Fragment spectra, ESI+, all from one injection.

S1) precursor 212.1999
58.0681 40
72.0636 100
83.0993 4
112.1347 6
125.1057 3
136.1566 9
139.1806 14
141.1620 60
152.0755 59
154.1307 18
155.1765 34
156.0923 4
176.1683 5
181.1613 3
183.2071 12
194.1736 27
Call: Ion formula probably C13H26NO+. A better scan would help confirm this. Some main peaks are unassigned, so the spectrum may be mixed. tR 90.0 min.

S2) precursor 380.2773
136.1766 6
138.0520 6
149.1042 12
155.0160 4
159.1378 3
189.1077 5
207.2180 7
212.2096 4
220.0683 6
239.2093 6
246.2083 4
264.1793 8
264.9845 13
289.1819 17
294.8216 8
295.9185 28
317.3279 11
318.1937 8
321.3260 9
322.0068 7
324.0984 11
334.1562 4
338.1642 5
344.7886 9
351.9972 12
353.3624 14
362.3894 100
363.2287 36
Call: Ion formula probably C22H38NO4+. tR 89.9 min.

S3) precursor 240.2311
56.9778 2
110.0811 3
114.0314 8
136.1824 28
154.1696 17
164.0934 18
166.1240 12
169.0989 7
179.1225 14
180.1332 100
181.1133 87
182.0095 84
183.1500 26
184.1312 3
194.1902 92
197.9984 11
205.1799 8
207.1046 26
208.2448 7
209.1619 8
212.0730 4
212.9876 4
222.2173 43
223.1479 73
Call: Ion formula probably C15H30NO+. tR 89.8 min.

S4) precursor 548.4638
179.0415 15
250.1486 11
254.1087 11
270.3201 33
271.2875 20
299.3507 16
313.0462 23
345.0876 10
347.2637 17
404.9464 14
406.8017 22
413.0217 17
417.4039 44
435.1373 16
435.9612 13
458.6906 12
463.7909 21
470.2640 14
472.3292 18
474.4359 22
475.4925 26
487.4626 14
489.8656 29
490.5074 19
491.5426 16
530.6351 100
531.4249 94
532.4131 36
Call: Ion formula probably C34H62NO4+. A better scan would help confirm this. tR 90.0 min.

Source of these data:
Species: Homo sapiens
Acquired on: LTQ Orbitrap Velos
Extract: MPLEx chloroform phase (lipids)
Treatment: icMERS-CoV infection
Method: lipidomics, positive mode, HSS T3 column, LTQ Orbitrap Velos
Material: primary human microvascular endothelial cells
Time: 48 h
Dataset: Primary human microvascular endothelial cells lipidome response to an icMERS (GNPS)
